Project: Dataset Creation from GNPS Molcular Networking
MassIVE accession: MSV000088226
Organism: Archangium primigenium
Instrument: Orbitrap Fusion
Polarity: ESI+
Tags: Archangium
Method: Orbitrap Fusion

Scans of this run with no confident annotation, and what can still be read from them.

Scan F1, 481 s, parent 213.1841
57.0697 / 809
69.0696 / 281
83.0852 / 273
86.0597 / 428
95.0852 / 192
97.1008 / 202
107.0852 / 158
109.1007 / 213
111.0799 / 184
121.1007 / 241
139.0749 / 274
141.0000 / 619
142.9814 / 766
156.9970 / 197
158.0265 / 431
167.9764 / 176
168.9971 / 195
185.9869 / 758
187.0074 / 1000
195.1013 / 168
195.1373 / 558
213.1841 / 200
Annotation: Ion C13H25O2+, likely [M+H]+ of C13H24O2; structure open. Some main peaks are unassigned, so the spectrum may be mixed.

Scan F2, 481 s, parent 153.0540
43.0177 / 1000 C2H3O+
45.0334 / 264 C2H5O+
59.0490 / 565
69.0697 / 301 C5H9+ (C3O3 lost)
71.0489 / 417 C4H7O+ (C4H2O2 lost)
81.0696 / 439 C6H9+ (C2O3 lost)
83.0489 / 448 C5H7O+ (C3H2O2 lost)
93.0695 / 909
95.0488 / 937 C6H7O+ (C2H2O2 lost)
95.0852 / 463
97.0645 / 560 C6H9O+ (C2O2 lost)
107.0852 / 881
109.0644 / 631 C7H9O+ (CO2 lost)
109.1008 / 733
111.0437 / 311 C6H7O2+ (C2H2O lost)
111.0801 / 628
125.0592 / 441 C7H9O2+ (CO lost)
125.0957 / 336
126.0138 / 347
135.0800 / 417
135.1165 / 813
153.0543 / 605 C8H9O3+ (precursor)
Annotation: Ion C8H9O3+, likely [M+H]+ of C8H8O3; structure open.

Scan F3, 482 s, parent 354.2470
57.0333 / 32
59.0490 / 371 C3H7O+
73.0282 / 82 C3H5O2+
73.0465 / 41
87.0437 / 1000 C4H7O2+
91.0570 / 119
101.0593 / 76 C5H9O2+
117.0906 / 119 C6H13O2+
285.0090 / 117
Annotation: Best ion formula, uncertain: C16H36NO7+.

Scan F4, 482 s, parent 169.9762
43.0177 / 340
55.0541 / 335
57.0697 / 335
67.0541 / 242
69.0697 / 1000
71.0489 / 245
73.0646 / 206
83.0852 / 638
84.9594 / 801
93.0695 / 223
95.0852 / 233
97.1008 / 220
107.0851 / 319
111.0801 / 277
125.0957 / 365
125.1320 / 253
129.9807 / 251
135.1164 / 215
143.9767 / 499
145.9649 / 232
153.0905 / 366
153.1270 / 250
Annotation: Unassigned.

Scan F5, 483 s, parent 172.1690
43.0177 / 352 C2H3O+
55.0541 / 316 C4H7+
57.0697 / 446 C4H9+
59.0490 / 239 C3H7O+
67.0541 / 539 C5H7+
69.0697 / 1000 C5H9+
71.0489 / 260 C4H7O+
83.0853 / 535 C6H11+ (C4H11NO lost)
84.9594 / 320
93.0695 / 247 C7H9+ (C3H13NO lost)
95.0488 / 275
95.0852 / 310 C7H11+ (C3H11NO lost)
97.1008 / 217 C7H13+ (C3H9NO lost)
109.1007 / 297 C8H13+ (C2H9NO lost)
111.0801 / 214
125.0958 / 265
125.1321 / 220 C9H17+ (CH5NO lost)
143.9765 / 214
145.9649 / 506
145.9726 / 352
155.1063 / 221
172.1691 / 857 C10H22NO+ (precursor)
Annotation: Ion C10H22NO+, likely [M+NH4]+ of C10H18O; structure open.

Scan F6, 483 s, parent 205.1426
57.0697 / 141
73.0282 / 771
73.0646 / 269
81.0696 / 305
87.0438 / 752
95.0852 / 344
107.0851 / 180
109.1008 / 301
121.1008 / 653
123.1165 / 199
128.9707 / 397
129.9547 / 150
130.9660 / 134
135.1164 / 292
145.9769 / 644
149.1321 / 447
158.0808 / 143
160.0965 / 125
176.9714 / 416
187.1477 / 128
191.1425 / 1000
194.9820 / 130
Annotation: Ion formula C10H21O4+; adduct and structure open.

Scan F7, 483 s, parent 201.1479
57.0333 / 74 C3H5O+
57.0697 / 290 C4H9+
73.0282 / 1000 C3H5O2+
81.0696 / 79 C6H9+
87.0438 / 78 C4H7O2+
87.0801 / 140 C5H11O+
91.0386 / 123 C3H7O3+
95.0852 / 100 C7H11+
105.0695 / 68 C8H9+ (C3H12O3 lost)
107.0852 / 55 C8H11+ (C3H10O3 lost)
109.1008 / 89 C8H13+ (C3H8O3 lost)
119.0852 / 108 C9H11+ (C2H10O3 lost)
129.0906 / 392 C7H13O2+ (C4H8O lost)
131.9500 / 78
133.1008 / 99
147.1012 / 114 C7H15O3+ (C4H6 lost)
147.1164 / 158 C11H15+ (3 H2O lost)
158.0807 / 126
161.0956 / 134
161.1320 / 64
162.9558 / 63
176.9714 / 102
Annotation: Best ion formula, uncertain: C11H21O3+.

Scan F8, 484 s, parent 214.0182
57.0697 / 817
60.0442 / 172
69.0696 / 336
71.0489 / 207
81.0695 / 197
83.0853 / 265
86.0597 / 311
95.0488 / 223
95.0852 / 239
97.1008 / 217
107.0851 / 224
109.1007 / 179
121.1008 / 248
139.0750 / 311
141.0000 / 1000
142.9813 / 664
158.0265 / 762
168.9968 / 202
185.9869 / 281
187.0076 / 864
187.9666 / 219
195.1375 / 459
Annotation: Mass differences fit HCN to 187.0076, C2H4 to 185.9869, CH3NO to 168.9968. Fragments with one fitting formula: 95.0488 C6H7O+, 71.0489 C4H7O+, 60.0442 C2H6NO+.

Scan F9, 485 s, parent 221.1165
57.0697 / 596 C4H9+
59.0489 / 173 C3H7O+
83.0852 / 137 C6H11+
87.0437 / 246 C4H7O2+
107.0851 / 194 C8H11+
109.1007 / 226 C8H13+
111.0800 / 473 C7H11O+
121.0644 / 226 C8H9O+
130.9660 / 241
132.9816 / 143
133.1007 / 141
137.0956 / 332 C9H13O+ (C4H4O2 lost)
144.9816 / 1000
145.9656 / 425
153.0905 / 278 C9H13O2+ (C4H4O lost)
163.9761 / 162
165.0904 / 412 C10H13O2+ (C3H4O lost)
175.1475 / 396
193.1580 / 599
203.1423 / 189
203.1788 / 225
221.1166 / 185 C13H17O3+ (precursor)
Annotation: Ion C13H17O3+, likely [M+H]+ of C13H16O3; structure open.

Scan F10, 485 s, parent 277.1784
57.0697 / 216 C4H9+
59.0490 / 99 C3H7O+
60.0442 / 106
69.0697 / 38 C5H9+
73.0281 / 79 C3H5O2+
87.0437 / 196 C4H7O2+
89.0594 / 40
95.0853 / 44 C7H11+
101.0594 / 51 C5H9O2+
121.1010 / 40 C9H13+
127.1113 / 38 C8H15O+
149.0960 / 34 C10H13O+
157.0490 / 46
171.1378 / 53 C10H19O2+
183.1160 / 39 C14H15+ (C3H10O3 lost)
202.0281 / 161
220.0389 / 75
221.1163 / 160 C13H17O3+ (C4H8 lost)
235.1686 / 509 C15H23O2+ (C2H2O lost)
236.1718 / 52
259.1683 / 38 C17H23O2+ (H2O lost)
277.1790 / 1000 C17H25O3+ (precursor)
Annotation: Ion C17H25O3+, likely [M+H]+ of C17H24O3; structure open.

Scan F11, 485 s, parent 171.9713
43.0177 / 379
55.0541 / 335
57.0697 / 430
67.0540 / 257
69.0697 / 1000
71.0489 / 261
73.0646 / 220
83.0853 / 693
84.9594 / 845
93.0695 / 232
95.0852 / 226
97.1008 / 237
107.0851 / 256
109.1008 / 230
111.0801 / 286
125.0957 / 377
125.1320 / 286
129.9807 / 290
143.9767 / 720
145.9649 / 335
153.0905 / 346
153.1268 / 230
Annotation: Mass differences fit CO to 143.9767.

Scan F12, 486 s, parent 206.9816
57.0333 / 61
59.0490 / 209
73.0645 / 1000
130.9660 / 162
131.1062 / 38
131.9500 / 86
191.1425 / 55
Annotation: Not annotated.

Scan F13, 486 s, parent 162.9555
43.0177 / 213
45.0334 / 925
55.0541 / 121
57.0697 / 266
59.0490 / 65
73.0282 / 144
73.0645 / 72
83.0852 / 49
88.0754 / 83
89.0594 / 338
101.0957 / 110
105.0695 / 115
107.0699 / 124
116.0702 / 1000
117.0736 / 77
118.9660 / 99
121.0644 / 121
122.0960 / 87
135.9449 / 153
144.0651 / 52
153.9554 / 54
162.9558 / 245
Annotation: Mass differences fit HCN to 135.9449.

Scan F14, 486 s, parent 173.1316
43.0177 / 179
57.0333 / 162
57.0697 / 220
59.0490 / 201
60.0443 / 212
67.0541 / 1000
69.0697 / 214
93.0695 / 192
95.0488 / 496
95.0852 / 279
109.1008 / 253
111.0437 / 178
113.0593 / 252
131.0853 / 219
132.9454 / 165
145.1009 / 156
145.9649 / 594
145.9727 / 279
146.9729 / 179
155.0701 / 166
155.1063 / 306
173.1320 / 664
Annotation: Ion formula C13H17+; adduct and structure open.

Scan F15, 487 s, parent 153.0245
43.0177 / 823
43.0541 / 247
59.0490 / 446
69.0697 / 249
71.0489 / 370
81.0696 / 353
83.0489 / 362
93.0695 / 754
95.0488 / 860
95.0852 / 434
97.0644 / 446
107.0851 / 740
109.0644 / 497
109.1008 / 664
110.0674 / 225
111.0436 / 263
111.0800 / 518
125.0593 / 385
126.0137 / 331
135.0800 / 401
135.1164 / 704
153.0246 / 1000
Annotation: Mass differences fit HCN to 126.0137.
